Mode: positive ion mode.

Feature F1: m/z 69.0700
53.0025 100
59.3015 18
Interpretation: Tentative composition C5H9+. A better scan would help confirm this. RT = 9.9 min

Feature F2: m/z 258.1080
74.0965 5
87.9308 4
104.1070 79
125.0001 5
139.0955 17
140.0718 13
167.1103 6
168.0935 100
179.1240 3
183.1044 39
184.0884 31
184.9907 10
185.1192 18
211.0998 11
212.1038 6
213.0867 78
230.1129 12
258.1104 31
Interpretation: Tentative composition C10H16N3O5+. May be an in-source fragment. RT = 9.9 min

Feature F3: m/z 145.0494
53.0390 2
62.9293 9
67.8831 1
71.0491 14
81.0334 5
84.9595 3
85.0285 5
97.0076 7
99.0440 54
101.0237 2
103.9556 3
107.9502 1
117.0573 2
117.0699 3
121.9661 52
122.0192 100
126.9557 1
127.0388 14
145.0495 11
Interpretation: Ion formula C6H9O4+; adduct and structure open. Some main peaks are unassigned, so the spectrum may be mixed. RT = 9.9 min

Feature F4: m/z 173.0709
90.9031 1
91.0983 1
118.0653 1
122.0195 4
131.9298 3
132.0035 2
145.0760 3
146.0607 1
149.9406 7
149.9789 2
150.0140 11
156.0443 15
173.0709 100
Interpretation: Tentative composition C10H9N2O+. RT = 9.9 min

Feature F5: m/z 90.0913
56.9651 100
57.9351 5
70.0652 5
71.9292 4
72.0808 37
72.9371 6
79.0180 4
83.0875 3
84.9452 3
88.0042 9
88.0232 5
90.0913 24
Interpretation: Tentative composition C4H12NO+. This ion alone may not settle the call. Some main peaks are unassigned, so the spectrum may be mixed. RT = 9.9 min

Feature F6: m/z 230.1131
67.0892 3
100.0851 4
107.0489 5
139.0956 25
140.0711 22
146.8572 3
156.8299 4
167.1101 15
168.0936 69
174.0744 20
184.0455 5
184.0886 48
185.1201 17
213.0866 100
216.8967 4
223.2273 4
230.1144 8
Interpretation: Neutral losses: NH3 to 213.0866. Low-mass fragments fit 140.0711 C7H10NO2+, 107.0489 C7H7O+. RT = 9.9 min

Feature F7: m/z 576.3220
59.0493 3
81.0379 2
87.0440 7 C4H7O2+
89.0596 8 C4H9O2+
92.0773 4
92.0821 4
103.0390 100 C4H7O3+
103.0753 5 C5H11O2+
121.0858 4
131.0701 6 C6H11O3+
133.0860 14 C6H13O3+
147.0654 20 C6H11O4+
147.1016 3
155.1944 3
163.0963 5 C7H15O4+
163.2085 3
177.1121 3
184.0727 4
191.0916 11 C8H15O5+
207.1228 5 C9H19O5+
235.1175 9 C10H19O6+
257.0927 3
279.1432 4 C12H23O7+
398.3682 3
483.0947 4
576.3229 18 C24H50NO14+ (precursor)
Interpretation: Ion C24H50NO14+, likely [M+NH4]+ of C24H46O14; structure open. Class: Carboxylic acids and derivatives. Confidence 0.83. RT = 9.9 min.
Candidates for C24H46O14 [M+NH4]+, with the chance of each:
- COC(=O)CCOCCOCCOCCOCCOCCOCCOCCOCCOCCOCC(=O)O (0.27)
- O=CCOCCOCCOCCOCCOCCOCCOCCOCCOCCOCCOCC(=O)O (0.14)
- CC(=O)OCCOCCOCCOCCOCCOCCOCCOCCOCCOCCOCC(=O)O (0.14)
- COC(=O)COCCOCCOCCOCCOCCOCCOCCOCCOCCOCC(=O)OC (0.04)
- something else (0.41)

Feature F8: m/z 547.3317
73.0648 2
87.0440 10 C4H7O2+
89.0596 100 C4H9O2+ (piece *CCOCCO)
92.0785 1
107.0702 3
117.0910 1
131.0700 3
133.0859 65 C6H13O3+ (piece *CCOCCOCCO)
175.0962 2
177.1121 15 C8H17O4+ (piece *CCOCCOCCOCCO)
221.1387 2
Interpretation: [M+H]+ of C24H50O13, probably dodecaethylene glycol, OCCOCCOCCOCCOCCOCCOCCOCCOCCOCCOCCOCCO. Class: Organooxygen compounds. Confidence 0.84. RT = 9.9 min.
Candidates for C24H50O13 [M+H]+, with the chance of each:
- dodecaethylene glycol, OCCOCCOCCOCCOCCOCCOCCOCCOCCOCCOCCOCCO (0.84)
- something else (0.16)

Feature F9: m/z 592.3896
73.0649 2
87.0440 10 C4H7O2+
89.0597 100 C4H9O2+
103.0389 2
107.0702 3
117.0910 1
117.9393 1
131.0703 4 C6H11O3+
133.0859 91 C6H13O3+
175.0967 3
177.1121 30 C8H17O4+
221.1375 6 C10H21O5+
236.9197 1
239.1480 1
265.1654 1
283.1748 3
309.1909 1
327.2010 3
459.2787 1
503.3073 2
547.3321 17 C24H51O13+ (loss of C2H7N)
592.3911 16 C26H58NO13+ (precursor)
Interpretation: Ion C26H58NO13+, likely [M+NH4]+ of C26H54O13; structure open. Confidence 0.77. RT = 9.9 min.
Candidates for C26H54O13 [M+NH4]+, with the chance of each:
- CCOCCOCCOCCOCCOCCOCCOCCOCCOCCOCCOCCOCCO (0.43)
- OCCOCCOCCOCCOCCOCCCCOCCOCCOCCOCCOCCOCCO (0.05)
- something else (0.52)

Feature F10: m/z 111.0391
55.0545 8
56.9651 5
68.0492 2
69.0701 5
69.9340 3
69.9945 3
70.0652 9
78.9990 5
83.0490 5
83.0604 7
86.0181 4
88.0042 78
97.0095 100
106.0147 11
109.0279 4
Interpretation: Not annotated. RT = 9.9 min

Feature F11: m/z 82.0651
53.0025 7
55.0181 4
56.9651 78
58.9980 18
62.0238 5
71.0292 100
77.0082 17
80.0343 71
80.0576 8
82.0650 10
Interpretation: Ion formula C5H8N+; adduct and structure open. This ion alone may not settle the call. Some main peaks are unassigned, so the spectrum may be mixed. RT = 10.0 min

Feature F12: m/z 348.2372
52.0157 1
56.9769 1
60.0810 8 C3H10N+
85.0284 7 C4H5O2+
92.0797 2
103.0393 3 C4H7O3+
133.1010 4 C10H13+
141.1274 25 C9H17O+
151.1115 3 C10H15O+
169.1222 47 C10H17O2+
224.9902 2
348.2376 100 C17H34NO6+ (precursor)
Interpretation: Tentatively the lipid CAR 10:0;O2 (C17H33NO6, [M+H]+). Confidence 0.63. RT = 10.0 min

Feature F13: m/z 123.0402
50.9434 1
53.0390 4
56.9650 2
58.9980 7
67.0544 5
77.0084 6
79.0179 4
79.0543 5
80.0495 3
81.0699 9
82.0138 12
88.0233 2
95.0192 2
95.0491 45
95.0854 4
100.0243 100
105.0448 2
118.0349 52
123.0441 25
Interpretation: Likely magnesium adduct ion: MgC4H7N2O+. Confidence 0.92. RT = 10.0 min

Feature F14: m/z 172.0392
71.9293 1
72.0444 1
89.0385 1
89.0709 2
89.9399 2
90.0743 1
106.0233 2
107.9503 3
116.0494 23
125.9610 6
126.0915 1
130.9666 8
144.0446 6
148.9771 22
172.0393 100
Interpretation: Ion formula C10H6NO2+; adduct and structure open. This ion alone may not settle the call. RT = 10.0 min

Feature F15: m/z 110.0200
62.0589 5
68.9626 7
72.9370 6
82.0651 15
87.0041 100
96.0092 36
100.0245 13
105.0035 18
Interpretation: Likely magnesium adduct ion: MgC2H4N3O+. Confidence 0.92. RT = 10.1 min

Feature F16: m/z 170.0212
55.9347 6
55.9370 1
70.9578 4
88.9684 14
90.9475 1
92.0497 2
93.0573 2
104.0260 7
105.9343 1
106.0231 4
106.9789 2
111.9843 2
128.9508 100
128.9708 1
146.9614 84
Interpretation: Likely inorganic or metal-containing ion. Confidence 0.80. RT = 10.1 min

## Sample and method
Source: Homo sapiens
Method: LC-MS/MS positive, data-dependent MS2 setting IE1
Material: plasma
Study: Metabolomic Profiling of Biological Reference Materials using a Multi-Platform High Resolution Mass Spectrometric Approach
Keywords: Metabolomics, Biofluid
